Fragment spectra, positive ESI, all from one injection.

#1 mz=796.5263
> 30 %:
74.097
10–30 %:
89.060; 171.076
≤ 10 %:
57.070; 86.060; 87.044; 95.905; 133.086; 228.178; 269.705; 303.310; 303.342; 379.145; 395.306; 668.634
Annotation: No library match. No confident formula. Small ions: 133.086 C6H13O3+, 89.060 C4H9O2+, 86.060 C4H8NO+, 74.097 C4H12N+, 57.070 C4H9+. RT 2.1 min.

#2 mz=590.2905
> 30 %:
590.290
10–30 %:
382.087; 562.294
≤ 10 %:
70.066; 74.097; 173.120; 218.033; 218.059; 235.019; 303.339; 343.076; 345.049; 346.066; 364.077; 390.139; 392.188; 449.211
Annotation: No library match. No confident formula. Small ions: 74.097 C4H12N+, 70.066 C4H8N+. Often a marker: 70.066 (proline immonium); isomers are possible. RT 1.9 min.

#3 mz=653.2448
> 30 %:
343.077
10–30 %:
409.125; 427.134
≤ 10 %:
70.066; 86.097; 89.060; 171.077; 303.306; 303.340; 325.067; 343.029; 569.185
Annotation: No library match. No confident formula. Small ions: 171.077 C7H11N2O3+, 89.060 C4H9O2+. RT 1.7 min.

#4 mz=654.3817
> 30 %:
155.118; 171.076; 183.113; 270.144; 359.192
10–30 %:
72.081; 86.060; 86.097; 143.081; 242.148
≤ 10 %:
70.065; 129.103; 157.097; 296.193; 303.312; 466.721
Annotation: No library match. No confident formula. Small ions: 171.076 C7H11N2O3+, 143.081 C6H11N2O2+, 86.097 C5H12N+, 86.060 C4H8NO+, 72.081 C4H10N+, 70.065 C4H8N+. RT 1.9 min.

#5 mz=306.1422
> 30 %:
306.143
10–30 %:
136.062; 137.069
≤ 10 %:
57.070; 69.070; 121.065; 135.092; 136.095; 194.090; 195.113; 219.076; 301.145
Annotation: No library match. No confident formula. Small ions: 136.062 C5H6N5+, 69.070 C5H9+. Often a marker: 136.062 (protonated adenine); isomers are possible. RT 1.8 min.

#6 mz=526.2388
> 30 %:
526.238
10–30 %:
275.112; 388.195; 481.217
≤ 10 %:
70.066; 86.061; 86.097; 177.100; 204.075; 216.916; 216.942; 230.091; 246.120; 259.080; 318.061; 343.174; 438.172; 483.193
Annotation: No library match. No confident formula. Small ions: 86.097 C5H12N+, 86.061 C4H8NO+, 70.066 C4H8N+. Often a marker: 70.066 (proline immonium); isomers are possible. RT 2.2 min.

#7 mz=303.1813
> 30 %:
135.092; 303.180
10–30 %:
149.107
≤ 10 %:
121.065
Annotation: Tentative composition C16H23N4O2+. A better scan would help confirm this. Estimated probability 0.87. RT 1.7 min.
Annotated peaks: 303.180 C16H23N4O2+ precursor; 149.107 C9H13N2+ (C7H10N2O2 lost); 135.092 C8H11N2+ (C8H12N2O2 lost)

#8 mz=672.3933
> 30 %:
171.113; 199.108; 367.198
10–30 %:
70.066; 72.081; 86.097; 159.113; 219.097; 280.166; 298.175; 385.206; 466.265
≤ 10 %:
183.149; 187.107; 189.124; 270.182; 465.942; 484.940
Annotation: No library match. No confident formula. Small ions: 159.113 C7H15N2O2+, 86.097 C5H12N+, 72.081 C4H10N+. Often a marker: 86.097 (leucine or isoleucine immonium); isomers are possible. RT 2.1 min.

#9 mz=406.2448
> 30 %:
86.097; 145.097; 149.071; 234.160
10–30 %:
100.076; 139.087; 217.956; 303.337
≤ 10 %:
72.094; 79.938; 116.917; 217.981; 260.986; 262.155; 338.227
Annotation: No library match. Formula candidates: C20H32N5O4+ (score 0.56, explains 69%). The first would be C20H31N5O4 as [M+H]+. Under C20H32N5O4+: fragment formulas: 262.155 C14H20N3O2+, 234.160 C13H20N3O+, 149.071 C8H9N2O+, 145.097 C6H13N2O2+, 139.087 C7H11N2O+, 100.076 C5H10NO+, 86.097 C5H12N+. RT 1.8 min.

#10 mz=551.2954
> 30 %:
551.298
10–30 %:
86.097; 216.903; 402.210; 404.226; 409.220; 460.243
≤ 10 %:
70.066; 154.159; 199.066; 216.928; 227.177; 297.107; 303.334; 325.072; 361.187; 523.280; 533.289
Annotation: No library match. No confident formula. Small ions: 154.159 C10H20N+, 86.097 C5H12N+. Often a marker: 86.097 (leucine or isoleucine immonium); isomers are possible. RT 2.1 min.

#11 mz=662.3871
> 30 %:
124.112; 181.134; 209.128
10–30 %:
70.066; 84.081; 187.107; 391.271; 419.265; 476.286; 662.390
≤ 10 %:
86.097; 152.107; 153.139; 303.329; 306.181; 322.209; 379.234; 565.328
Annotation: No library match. No confident formula. Small ions: 153.139 C9H17N2+, 152.107 C9H14NO+, 124.112 C8H14N+, 86.097 C5H12N+, 84.081 C5H10N+, 70.066 C4H8N+. Often a marker: 70.066 (proline immonium); isomers are possible. RT 1.7 min.

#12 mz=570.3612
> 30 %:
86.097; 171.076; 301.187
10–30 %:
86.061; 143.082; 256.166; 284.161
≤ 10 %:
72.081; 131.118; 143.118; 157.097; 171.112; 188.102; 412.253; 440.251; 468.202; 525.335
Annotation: Tentative composition C26H48N7O7+. Estimated probability 0.65. RT 1.9 min.
Annotated peaks: 440.251 C20H34N5O6+ (C6H14N2O lost); 301.187 C13H25N4O4+; 284.161 C13H22N3O4+; 256.166 C12H22N3O3+; 171.076 C7H11N2O3+; 157.097 C7H13N2O2+; 143.118 C7H15N2O+; 143.082 C6H11N2O2+; 131.118 C6H15N2O+; 86.097 C5H12N+; 86.061 C4H8NO+; 72.081 C4H10N+

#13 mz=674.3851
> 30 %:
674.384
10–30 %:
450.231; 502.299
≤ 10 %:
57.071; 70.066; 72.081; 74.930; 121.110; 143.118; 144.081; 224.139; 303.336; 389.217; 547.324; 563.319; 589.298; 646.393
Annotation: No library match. No confident formula. Neutral losses: CO to 646.393. Small ions: 144.081 C10H10N+, 143.118 C7H15N2O+, 72.081 C4H10N+, 70.066 C4H8N+. Often a marker: 70.066 (proline immonium); isomers are possible. RT 2.3 min.

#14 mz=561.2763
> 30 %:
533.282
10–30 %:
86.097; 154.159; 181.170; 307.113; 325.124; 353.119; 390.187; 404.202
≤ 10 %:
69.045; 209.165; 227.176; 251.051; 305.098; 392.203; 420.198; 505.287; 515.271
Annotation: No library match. Formula candidates: C36H37N2O4+ (score 0.17, explains 96%). Neutral losses: CO to 533.282. Small ions: 154.159 C10H20N+, 86.097 C5H12N+. Often a marker: 86.097 (leucine or isoleucine immonium); isomers are possible. RT 2.2 min.

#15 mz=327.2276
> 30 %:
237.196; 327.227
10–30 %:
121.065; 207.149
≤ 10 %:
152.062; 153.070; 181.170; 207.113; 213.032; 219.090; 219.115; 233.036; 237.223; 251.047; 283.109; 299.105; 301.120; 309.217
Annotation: Tentative composition C17H31N2O4+. Estimated probability 0.54. RT 1.7 min.
Annotated peaks: 327.227 C17H31N2O4+ precursor; 237.196 C14H25N2O+ (C3H6O3 lost); 181.170 C11H21N2+ (C6H10O4 lost); 153.070 C12H9+ (C5H22N2O4 lost); 121.065 C8H9O+

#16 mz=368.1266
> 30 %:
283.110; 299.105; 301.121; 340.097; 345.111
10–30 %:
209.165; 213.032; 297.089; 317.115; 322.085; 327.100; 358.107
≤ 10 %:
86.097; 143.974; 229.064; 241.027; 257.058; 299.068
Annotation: Likely iron adduct ion: FeC15H26N3O4+. Estimated probability 0.84. RT 2.1 min.

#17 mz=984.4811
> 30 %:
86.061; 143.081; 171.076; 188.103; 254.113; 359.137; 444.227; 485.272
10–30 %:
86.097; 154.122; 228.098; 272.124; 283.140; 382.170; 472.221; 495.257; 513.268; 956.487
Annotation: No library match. No confident formula. Small ions: 171.076 C7H11N2O3+, 86.097 C5H12N+, 86.061 C4H8NO+. Often a marker: 86.097 (leucine or isoleucine immonium); isomers are possible. RT 2.3 min.

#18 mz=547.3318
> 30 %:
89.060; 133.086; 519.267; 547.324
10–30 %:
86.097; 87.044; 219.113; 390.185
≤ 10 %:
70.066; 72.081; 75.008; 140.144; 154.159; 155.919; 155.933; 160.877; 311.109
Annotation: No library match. No confident formula. Small ions: 140.144 C9H18N+, 133.086 C6H13O3+, 89.060 C4H9O2+, 87.044 C4H7O2+, 86.097 C5H12N+, 75.008 C2H3O3+, 72.081 C4H10N+. Often a marker: 133.086 (polyethylene glycol unit), 89.060 (polyethylene glycol unit), 86.097 (leucine or isoleucine immonium); isomers are possible. RT 1.8 min.

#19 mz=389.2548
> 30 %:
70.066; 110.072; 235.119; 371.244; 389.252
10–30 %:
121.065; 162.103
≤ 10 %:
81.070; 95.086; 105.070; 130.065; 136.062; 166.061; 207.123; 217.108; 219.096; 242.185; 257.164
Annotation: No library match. Formula candidates: C21H33N4O3+ (score 0.89, explains 72%). The first would be C21H32N4O3 as [M+H]+. Under C21H33N4O3+: main product ions: 371.244 C21H31N4O2+, 235.119 C11H15N4O2+, 217.108 C11H13N4O+, 166.061 C7H8N3O2+, 162.103 C9H12N3+, 130.065 C9H8N+, 121.065 C8H9O+, 110.072 C5H8N3+, 105.070 C8H9+, 95.086 C7H11+, 81.070 C6H9+, 70.066 C4H8N+. Neutral losses: H2O to 371.244. RT 2.2 min.

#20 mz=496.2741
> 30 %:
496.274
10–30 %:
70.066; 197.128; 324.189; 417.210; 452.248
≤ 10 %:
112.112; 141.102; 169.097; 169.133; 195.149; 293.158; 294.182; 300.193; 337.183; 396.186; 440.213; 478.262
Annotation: Tentative composition C21H39N5NaO7+. Estimated probability 0.57. RT 2.2 min.
Annotated peaks: 496.274 C21H39N5NaO7+ precursor; 440.213 C17H31N5NaO7+ (C4H8 lost); 396.186 C15H27N5NaO6+ (C6H12O lost); 324.189 C11H26N5O6+ (C10H13NaO lost); 300.193 C14H26N3O4+ (C7H13N2NaO3 lost); 294.182 C15H24N3O3+; 197.128 C10H17N2O2+; 195.149 C11H19N2O+; 169.133 C9H17N2O+; 169.097 C8H13N2O2+; 141.102 C7H13N2O+; 112.112 C7H14N+; 70.066 C4H8N+

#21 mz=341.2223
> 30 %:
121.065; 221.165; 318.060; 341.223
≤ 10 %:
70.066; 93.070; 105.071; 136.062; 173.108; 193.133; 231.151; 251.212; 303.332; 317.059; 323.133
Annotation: Ion C21H29N2O2+, likely [M+H]+ of C21H28N2O2; structure open. Estimated probability 0.73. RT 1.8 min.
Annotated peaks: 341.223 C21H29N2O2+ precursor; 221.165 C13H21N2O+ (C8H8O lost); 121.065 C8H9O+; 93.070 C7H9+; 70.066 C4H8N+

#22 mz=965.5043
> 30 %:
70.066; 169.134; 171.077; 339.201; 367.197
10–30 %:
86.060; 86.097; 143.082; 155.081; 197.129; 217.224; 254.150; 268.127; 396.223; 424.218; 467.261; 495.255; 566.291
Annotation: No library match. No confident formula. Small ions: 171.077 C7H11N2O3+, 169.134 C9H17N2O+, 143.082 C6H11N2O2+, 86.097 C5H12N+, 86.060 C4H8NO+, 70.066 C4H8N+. Often a marker: 86.097 (leucine or isoleucine immonium), 70.066 (proline immonium); isomers are possible. RT 2.2 min.

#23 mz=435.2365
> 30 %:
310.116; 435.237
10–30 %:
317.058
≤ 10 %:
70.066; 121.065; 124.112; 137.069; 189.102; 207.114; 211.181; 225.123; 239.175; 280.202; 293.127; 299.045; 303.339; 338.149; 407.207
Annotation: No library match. No confident formula. Neutral losses: C2H4 to 407.207. Small ions: 124.112 C8H14N+. RT 1.9 min.

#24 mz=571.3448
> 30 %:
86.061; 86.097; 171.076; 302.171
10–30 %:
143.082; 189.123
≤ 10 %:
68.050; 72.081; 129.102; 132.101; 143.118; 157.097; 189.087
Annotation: Tentative composition C26H47N6O8+. Estimated probability 0.73. RT 2.1 min.
Annotated peaks: 302.171 C11H22N6O4+•; 189.123 C8H17N2O3+; 171.076 C7H11N2O3+; 157.097 C7H13N2O2+; 143.082 C6H11N2O2+; 86.097 C5H12N+; 86.061 C4H8NO+; 72.081 C4H10N+; 68.050 C4H6N+

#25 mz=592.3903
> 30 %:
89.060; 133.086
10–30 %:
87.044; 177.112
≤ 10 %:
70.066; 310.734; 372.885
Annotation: Ion C26H58NO13+, likely [M+NH4]+ of C26H54O13; structure open. Estimated probability 0.82. RT 1.8 min.
Annotated peaks: 177.112 C8H17O4+; 133.086 C6H13O3+; 89.060 C4H9O2+; 87.044 C4H7O2+
Ranked candidates for C26H54O13 [M+NH4]+: CCOCCOCCOCCOCCOCCOCCOCCOCCOCCOCCOCCOCCO: 0.16; OCCOCCOCCOCCOCCOCCCCOCCOCCOCCOCCOCCOCCO: 0.09; not listed: 0.75

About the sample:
Organism: Staphylococcus
Acquired on: Q Exactive HF
Preparation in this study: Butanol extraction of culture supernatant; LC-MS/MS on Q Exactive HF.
Medium: BHI
Dataset: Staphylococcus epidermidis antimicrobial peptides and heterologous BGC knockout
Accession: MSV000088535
